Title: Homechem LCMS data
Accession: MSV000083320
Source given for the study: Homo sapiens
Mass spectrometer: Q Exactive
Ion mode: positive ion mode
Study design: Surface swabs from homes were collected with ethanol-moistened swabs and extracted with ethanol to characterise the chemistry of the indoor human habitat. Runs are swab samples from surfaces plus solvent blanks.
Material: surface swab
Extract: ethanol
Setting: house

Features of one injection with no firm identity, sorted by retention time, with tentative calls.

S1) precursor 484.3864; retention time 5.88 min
85.101 24 C6H13+
87.044 4 C4H7O2+
89.060 100 C4H9O2+
117.091 4 C6H13O2+
133.086 46
177.112 14 C8H17O4+
229.217 7 C14H29O2+
273.242 5
327.201 9 C14H31O8+
467.358 15 C24H51O8+ loss of NH3
What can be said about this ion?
[M+NH4]+ of C24H50O8; a weak lead is CCCCCCCCCCOCCOCCOCCOCCOCCOCCOCCO or something close to it.
Ranked candidates for C24H50O8 [M+NH4]+: CCCCCCCCCCOCCOCCOCCOCCOCCOCCOCCO (0.50); other (0.50)

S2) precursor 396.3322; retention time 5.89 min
83.086 3
85.101 25 C6H13+
89.060 100 C4H9O2+
99.117 2
133.086 40
151.097 3
177.112 5 C8H17O4+
229.216 4
239.149 17 C10H23O6+
379.306 26 C20H43O6+ loss of NH3
Best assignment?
[M+NH4]+ of C20H42O6; a weak lead is 2-[2-[2-[2-(2-decoxyethoxy)ethoxy]ethoxy]ethoxy]ethanol, CCCCCCCCCCOCCOCCOCCOCCOCCO or something close to it.
Ranked candidates for C20H42O6 [M+NH4]+: 2-[2-[2-[2-(2-decoxyethoxy)ethoxy]ethoxy]ethoxy]ethanol, CCCCCCCCCCOCCOCCOCCOCCOCCO (0.51); CCCCC(C)CCCCOCCOCCOCCOCCOCCO (0.06); CCCCCCC(C)CCOCCOCCOCCOCCOCCO (0.05); CC(C)CCCCCCCOCCOCCOCCOCCOCCO (0.04); CCCCCC(C)CCCOCCOCCOCCOCCOCCO (0.04); other (0.30)

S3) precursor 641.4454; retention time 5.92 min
81.070 37 C6H9+
95.086 66 C7H11+
107.086 54 C8H11+
109.101 36 C8H13+
137.133 41 C10H17+
155.143 34 C10H19O+
229.159 35 C16H21O+
241.159 51 C17H21O+
435.327 53 C30H43O2+
623.432 100 C39H59O6+ loss of H2O
Identity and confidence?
Tentative composition C39H61O7+. This ion alone may not settle the call.

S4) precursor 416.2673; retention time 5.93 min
85.101 17 C6H13+
89.060 100 C4H9O2+
93.070 3
99.117 3
107.070 7 C4H11O3+
115.087 3
133.086 28
151.097 66 C6H15O4+
257.248 3
319.285 67 C18H39O4+ loss of H3NO3S
Which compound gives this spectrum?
[M+NH4]+ of C18H38O7S; a weak lead is 2-[2-(2-dodecoxyethoxy)ethoxy]ethyl hydrogen sulfate, CCCCCCCCCCCCOCCOCCOCCOS(=O)(=O)O or something close to it.
Ranked candidates for C18H38O7S [M+NH4]+: 2-[2-(2-dodecoxyethoxy)ethoxy]ethyl hydrogen sulfate, CCCCCCCCCCCCOCCOCCOCCOS(=O)(=O)O (0.69); other (0.31)

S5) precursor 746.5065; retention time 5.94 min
81.070 23 C6H9+
97.101 45 C7H13+
107.086 28 C8H11+
109.101 60 C8H13+
125.096 74
189.112 49 C9H17O4+
227.128 100 C12H19O4+
381.228 23 C21H33O6+
399.238 61 C21H35O7+
553.338 24
What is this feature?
C39H72NO12+; most likely C39H68O12 as [M+NH4]+. No structure assigned.

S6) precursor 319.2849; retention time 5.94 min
85.101 16 C6H13+
89.060 100
93.070 4 C7H9+
95.086 5 C7H11+
105.070 4 C8H9+
107.070 5 C4H11O3+
107.086 5 C8H11+
109.101 5 C8H13+
133.086 15
151.097 20 C6H15O4+
What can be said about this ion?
[M+H]+ of C18H38O4; probably Triethylene Glycol Monododecyl Ether, CCCCCCCCCCCCOCCOCCOCCO or a near isomer.
Ranked candidates for C18H38O4 [M+H]+: Triethylene Glycol Monododecyl Ether, CCCCCCCCCCCCOCCOCCOCCO (0.38); other (0.62)

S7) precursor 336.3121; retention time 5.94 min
81.070 4
85.101 18 C6H13+
89.060 100
93.070 4
95.086 5 C7H11+
107.070 6 C4H11O3+
133.086 23
151.097 48 C6H15O4+
290.182 10
319.285 20 C18H39O4+ loss of NH3
What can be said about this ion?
[M+NH4]+ of C18H38O4; probably Triethylene Glycol Monododecyl Ether, CCCCCCCCCCCCOCCOCCOCCO or a near isomer. Class: Organooxygen compounds.
Ranked candidates for C18H38O4 [M+NH4]+: Triethylene Glycol Monododecyl Ether, CCCCCCCCCCCCOCCOCCOCCO (0.71); 2-[2-[2-(10-methylundecoxy)ethoxy]ethoxy]ethanol, CC(C)CCCCCCCCCOCCOCCOCCO (0.06); 2-[2-[2-(3-methylundecoxy)ethoxy]ethoxy]ethanol, CCCCCCCCC(C)CCOCCOCCOCCO (0.05); 2-[2-[2-(9-methylundecoxy)ethoxy]ethoxy]ethanol, CCC(C)CCCCCCCCOCCOCCOCCO (0.04); 2-[2-[2-(5-methylundecoxy)ethoxy]ethoxy]ethanol, CCCCCCC(C)CCCCOCCOCCOCCO (0.03); other (0.11)

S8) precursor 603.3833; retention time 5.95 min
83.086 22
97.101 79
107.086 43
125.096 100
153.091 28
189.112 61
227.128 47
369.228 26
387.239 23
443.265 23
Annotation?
By mass alone: 107.086 C8H11+, 97.101 C7H13+, 83.086 C6H11+.

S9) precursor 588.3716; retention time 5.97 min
97.101 43 C7H13+
109.101 96 C8H13+
125.096 67
173.118 24 C9H17O3+
189.112 55 C9H17O4+
227.128 100 C12H19O4+
381.228 36 C21H33O6+
383.243 45 C21H35O6+
399.238 91 C21H35O7+
553.338 46 C30H49O9+ loss of H2O + NH3
What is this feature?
Tentative composition C30H54NO10+.

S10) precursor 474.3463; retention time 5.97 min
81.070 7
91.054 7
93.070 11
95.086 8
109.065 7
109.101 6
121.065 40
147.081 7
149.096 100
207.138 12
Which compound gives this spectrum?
By mass alone: 149.096 C10H13O+, 121.065 C8H9O+, 109.101 C8H13+, 95.086 C7H11+, 93.070 C7H9+, 91.054 C7H7+, 81.070 C6H9+.

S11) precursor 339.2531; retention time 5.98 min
81.070 55 C6H9+
83.086 35 C6H11+
93.070 45 C7H9+
95.086 55 C7H11+
107.086 42 C8H11+
109.101 43 C8H13+
121.101 36
163.112 46 C11H15O+
275.201 45 C18H27O2+ loss of C2H8O2
293.212 100 C18H29O3+ loss of C2H6O
Identity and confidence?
A weak lead: FA 18:3;O2 ethyl ester, C20H34O4, [M+H]+.

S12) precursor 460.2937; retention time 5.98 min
85.101 17 C6H13+
89.060 100 C4H9O2+
97.101 4
107.070 6 C4H11O3+
133.086 40
151.097 6 C6H15O4+
177.112 9 C8H17O4+
195.123 32 C8H19O5+
257.248 3
363.311 76 C20H43O5+ loss of H3NO3S
Identity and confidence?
[M+NH4]+ of C20H42O8S; probably CCCCCCCCCCCCOCCOCCOCCOCCOS(=O)(=O)O or a near isomer.
Ranked candidates for C20H42O8S [M+NH4]+: CCCCCCCCCCCCOCCOCCOCCOCCOS(=O)(=O)O (0.75); other (0.25)

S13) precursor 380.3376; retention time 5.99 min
85.101 17 C6H13+
89.060 100
97.101 4
107.070 5 C4H11O3+
133.086 37
151.097 5 C6H15O4+
177.112 7
195.123 26 C8H19O5+
257.249 3
363.311 35 C20H43O5+ loss of NH3
Which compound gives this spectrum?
[M+NH4]+ of C20H42O5; probably 3,6,9,12-Tetraoxatetracosan-1-ol, CCCCCCCCCCCCOCCOCCOCCOCCO or a near isomer.
Ranked candidates for C20H42O5 [M+NH4]+: 3,6,9,12-Tetraoxatetracosan-1-ol, CCCCCCCCCCCCOCCOCCOCCOCCO (0.83); 2-[2-[2-[2-(3-methylundecoxy)ethoxy]ethoxy]ethoxy]ethanol, CCCCCCCCC(C)CCOCCOCCOCCOCCO (0.06); other (0.11)

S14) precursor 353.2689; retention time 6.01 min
81.070 98 C6H9+
83.086 52 C6H11+
93.070 72 C7H9+
95.086 100 C7H11+
107.086 70 C8H11+
109.101 60 C8H13+
121.101 62
135.117 69 C10H15+
153.128 76 C10H17O+
353.269 88 C21H37O4+ precursor
What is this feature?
A weak lead: MG 18:2;O, C21H38O5, [M+H-H2O]+.

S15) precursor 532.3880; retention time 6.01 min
89.060 100
121.065 53 C8H9O+
133.086 57
147.081 18 C10H11O+
165.091 30 C10H13O2+
209.118 14 C12H17O3+
233.190 39 C16H25O+ (piece *CCOc1ccc(C(C)(C)CC(C)(C)C)cc1)
277.217 43 C18H29O2+ (piece *CCOCCOc1ccc(C(C)(C)CC(C)(C)C)cc1)
403.233 28 C20H35O8+ (piece *c1ccc(OCCOCCOCCOCCOCCOCCOCCO)cc1)
515.358 38 C28H51O8+ loss of NH3
Identity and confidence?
[M+NH4]+ of C28H50O8, probably CC(C)(C)CC(C)(C)c1ccc(OCCOCCOCCOCCOCCOCCOCCO)cc1.
Ranked candidates for C28H50O8 [M+NH4]+: CC(C)(C)CC(C)(C)c1ccc(OCCOCCOCCOCCOCCOCCOCCO)cc1 (0.77); other (0.23)

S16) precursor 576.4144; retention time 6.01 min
87.044 19 C4H7O2+
89.060 100 C4H9O2+
121.065 40 C8H9O+
125.096 23
133.086 56
165.091 26 C10H13O2+
227.128 31 C12H19O4+
233.190 33 C16H25O+
277.216 39 C18H29O2+
559.383 20 C30H55O9+ loss of NH3
Best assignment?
[M+NH4]+ of C30H54O9; a weak lead is CCCCCCCCc1ccc(OCCOCCOCCOCCOCCOCCOCCOCCO)cc1 or something close to it.
Ranked candidates for C30H54O9 [M+NH4]+: Anapoe-X-114, CC(C)(C)CC(C)(C)c1ccc(OCCOCCOCCOCCOCCOCCOCCOCCO)cc1 (0.30); CCCCCCCCc1ccc(OCCOCCOCCOCCOCCOCCOCCOCCO)cc1 (0.11); other (0.59)

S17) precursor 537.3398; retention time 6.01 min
81.070 7 C6H9+
93.070 6 C7H9+
97.101 10 C7H13+
107.086 7 C8H11+
125.096 12
189.113 5 C9H17O4+
227.127 7 C12H19O4+
275.201 9 C18H27O2+
293.212 14 C18H29O3+
537.340 100 C28H50NaO8+ precursor
Best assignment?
[M+Na]+ of C28H50O8; best candidate, uncertain: CC(C)(C)CC(C)(C)c1ccc(OCCOCCOCCOCCOCCOCCOCCO)cc1. This ion alone may not settle the call.

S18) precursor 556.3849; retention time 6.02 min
81.070 46 C6H9+
93.070 100 C7H9+
95.086 40 C7H11+
107.086 74 C8H11+
109.102 51 C8H13+
125.096 68
127.112 43 C8H15O+
133.101 40
143.107 39 C8H15O2+
151.112 41 C10H15O+
What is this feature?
Tentative composition C30H54NO8+. This ion alone may not settle the call.

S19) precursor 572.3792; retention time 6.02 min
81.070 22 C6H9+
93.070 20 C7H9+
97.101 32 C7H13+
107.086 28 C8H11+
125.096 51
189.112 23 C9H17O4+
227.128 47 C12H19O4+
245.138 19 C12H21O5+
293.211 100 C18H29O3+
537.343 23 C30H49O8+ loss of H2O + NH3
What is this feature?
C30H54NO9+; most likely C30H50O9 as [M+NH4]+. No structure assigned.

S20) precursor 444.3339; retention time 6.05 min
89.060 100
93.070 21 C7H9+
121.065 93 C8H9O+
133.086 50
165.091 49 C10H13O2+
209.118 18 C12H17O3+
233.191 24 C16H25O+
277.216 16
315.181 95 C16H27O6+
427.306 31 C24H43O6+ loss of NH3
Which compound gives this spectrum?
[M+NH4]+ of C24H42O6; best candidate, uncertain: CC(C)(C)CC(C)(C)c1ccc(OCCOCCOCCOCCOCCO)cc1.
Ranked candidates for C24H42O6 [M+NH4]+: CC(C)(C)CC(C)(C)c1ccc(OCCOCCOCCOCCOCCO)cc1 (0.55); other (0.45)

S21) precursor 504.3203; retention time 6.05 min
85.101 17 C6H13+
89.060 100 C4H9O2+
97.101 4 C7H13+
133.086 52
151.097 5 C6H15O4+
177.112 10 C8H17O4+
195.123 3
239.149 19 C10H23O6+
257.248 6 C16H33O2+
407.337 83 C22H47O6+ loss of H3NO3S
What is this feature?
[M+NH4]+ of C22H46O9S; probably C12-alkyl-5-ethoxy-sulfate, CCCCCCCCCCCCOCCOCCOCCOCCOCCOS(=O)(=O)O or a near isomer.
Ranked candidates for C22H46O9S [M+NH4]+: C12-alkyl-5-ethoxy-sulfate, CCCCCCCCCCCCOCCOCCOCCOCCOCCOS(=O)(=O)O (0.74); other (0.26)

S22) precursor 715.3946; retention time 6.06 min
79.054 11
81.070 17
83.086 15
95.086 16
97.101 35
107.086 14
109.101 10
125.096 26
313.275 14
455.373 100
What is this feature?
By mass alone: 109.101 C8H13+, 107.086 C8H11+, 97.101 C7H13+, 95.086 C7H11+, 83.086 C6H11+, 81.070 C6H9+, 79.054 C6H7+.

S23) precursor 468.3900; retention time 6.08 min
85.101 18 C6H13+
87.044 3
89.060 100
97.101 3
133.086 42
177.112 11
257.248 6 C16H33O2+
283.175 9 C12H27O7+
301.274 3
451.363 17 C24H51O7+ loss of NH3
What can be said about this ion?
C24H54NO7+; most likely C24H50O7 as [M+NH4]+. No structure assigned. Class: Organooxygen compounds.
Ranked candidates for C24H50O7 [M+NH4]+: Hexaethylene glycol monododecyl ether, CCCCCCCCCCCCOCCOCCOCCOCCOCCOCCO (0.38); CCCCCCCCCCC(C)OCCOCCOCCOCCOCCOCCO (in silico) (0.05); other (0.57)

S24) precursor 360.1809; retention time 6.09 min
82.928 3
105.034 70 C7H5O+
106.050 11
109.101 4 C8H13+
117.988 3
163.076 100 C10H11O2+
201.998 4
270.825 5
321.869 5
What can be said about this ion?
[M+NH4]+ of C20H22O5; best candidate, uncertain: Di(propylene glycol) dibenzoate, CC(COCC(C)OC(=O)c1ccccc1)OC(=O)c1ccccc1.
Ranked candidates for C20H22O5 [M+NH4]+: Di(propylene glycol) dibenzoate, CC(COCC(C)OC(=O)c1ccccc1)OC(=O)c1ccccc1 (0.61); 2-(2-benzoyloxypropoxy)propyl benzoate, CC(COC(=O)c1ccccc1)OCC(C)OC(=O)c1ccccc1 (0.14); 2-(1-benzoyloxypropan-2-yloxy)propyl benzoate, CC(COC(=O)c1ccccc1)OC(C)COC(=O)c1ccccc1 (0.06); 3-(3-benzoyloxypropoxy)propyl benzoate, O=C(OCCCOCCCOC(=O)c1ccccc1)c1ccccc1 (0.04); other (0.15)

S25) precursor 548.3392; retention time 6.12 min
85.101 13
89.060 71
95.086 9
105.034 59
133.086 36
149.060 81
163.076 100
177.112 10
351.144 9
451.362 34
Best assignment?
By mass alone: 95.086 C7H11+, 89.060 C4H9O2+, 85.101 C6H13+. Often a marker: 89.060 (polyethylene glycol unit); isomers are possible.

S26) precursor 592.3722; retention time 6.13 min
85.101 15 C6H13+
89.060 100 C4H9O2+
97.101 9 C7H13+
125.096 11
133.086 51
177.113 16 C8H17O4+
227.128 11 C12H19O4+
327.202 8 C14H31O8+
495.389 48 C26H55O8+ loss of H3NO3S
512.416 16
Which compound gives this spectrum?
[M+NH4]+ of C26H54O11S; a weak lead is CCCCCCCCCCCCOCCOCCOCCOCCOCCOCCOCCOS(=O)(=O)O or something close to it.
Ranked candidates for C26H54O11S [M+NH4]+: CCCCCCCCCCCCOCCOCCOCCOCCOCCOCCOCCOS(=O)(=O)O (0.54); other (0.46)

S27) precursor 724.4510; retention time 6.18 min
85.101 19 C6H13+
87.044 10 C4H7O2+
89.060 100 C4H9O2+
107.086 8 C8H11+
117.091 6 C6H13O2+
125.096 8
133.086 47
177.112 12 C8H17O4+
627.470 18 C32H67O11+ loss of H3NO3S
644.496 21
Best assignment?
C32H70NO14S+; most likely C32H66O14S as [M+NH4]+. No structure assigned.
Ranked candidates for C32H66O14S [M+NH4]+: CCCCCCCCCCCCOCCOCCOCCOCCOCCOCCOCCOCCOCCOCCOS(=O)(=O)O (0.44); other (0.56)

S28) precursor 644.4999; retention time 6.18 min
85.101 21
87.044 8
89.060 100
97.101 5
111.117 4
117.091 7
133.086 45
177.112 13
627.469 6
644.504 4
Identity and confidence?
By mass alone: 117.091 C6H13O2+, 89.060 C4H9O2+, 87.044 C4H7O2+, 85.101 C6H13+. Often a marker: 89.060 (polyethylene glycol unit); isomers are possible.

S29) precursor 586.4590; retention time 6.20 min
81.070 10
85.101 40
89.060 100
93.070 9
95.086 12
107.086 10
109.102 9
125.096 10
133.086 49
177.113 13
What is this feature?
By mass alone: 109.102 C8H13+, 107.086 C8H11+, 95.086 C7H11+, 93.070 C7H9+, 89.060 C4H9O2+, 85.101 C6H13+, 81.070 C6H9+. Often a marker: 89.060 (polyethylene glycol unit); isomers are possible.

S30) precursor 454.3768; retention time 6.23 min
85.101 33 C6H13+
89.060 100 C4H9O2+
97.101 5 C7H13+
107.086 6 C8H11+
133.086 48
177.112 12 C8H17O4+
239.149 10 C10H23O6+
243.232 6 C15H31O2+
283.176 8 C12H27O7+
437.347 16 C23H49O7+ loss of NH3
Annotation?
[M+NH4]+ of C23H48O7; a weak lead is CCCCCCCCCCCOCCOCCOCCOCCOCCOCCO or something close to it. Class: Organooxygen compounds.
Ranked candidates for C23H48O7 [M+NH4]+: CCCCCCCCCCCOCCOCCOCCOCCOCCOCCO (0.65); other (0.35)

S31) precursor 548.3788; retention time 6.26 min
97.101 71 C7H13+
125.096 100
127.112 43 C8H15O+
189.112 85 C9H17O4+
227.128 65 C12H19O4+
343.248 53 C19H35O5+
369.228 45
371.243 61 C20H35O6+
387.238 41 C20H35O7+
513.343 52 C28H49O8+ loss of H2O + NH3
Best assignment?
Tentative composition C28H54NO9+.

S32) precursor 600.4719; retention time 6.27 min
85.101 28 C6H13+
87.044 8 C4H7O2+
89.060 100 C4H9O2+
97.101 6 C7H13+
99.117 4 C7H15+
111.117 5 C8H15+
117.091 6 C6H13O2+
133.086 53
177.113 15 C8H17O4+
583.443 10 C30H63O10+ loss of NH3
Annotation?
C30H66NO10+; most likely C30H62O10 as [M+NH4]+. No structure assigned. This scan alone may not settle the call.
Ranked candidates for C30H62O10 [M+NH4]+: CCCCCCCCCCOCC(C)OCC(C)OCCOCCOCCOCCOCCOCCOCCO (0.42); Polidocanol, CCCCCCCCCCCCOCCOCCOCCOCCOCCOCCOCCOCCOCCO (0.03); other (0.55)

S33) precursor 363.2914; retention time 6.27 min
81.070 17 C6H9+
85.101 37 C6H13+
89.060 100
95.086 24 C7H11+
107.086 16 C8H11+
109.101 22 C8H13+
123.081 15
125.096 15
133.086 38
195.123 28
Identity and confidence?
Tentative composition C23H39O3+. This ion alone may not settle the call.

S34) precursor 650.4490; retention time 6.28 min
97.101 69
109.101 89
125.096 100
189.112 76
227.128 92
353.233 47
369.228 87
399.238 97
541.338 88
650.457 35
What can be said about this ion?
By mass alone: 109.101 C8H13+, 97.101 C7H13+.
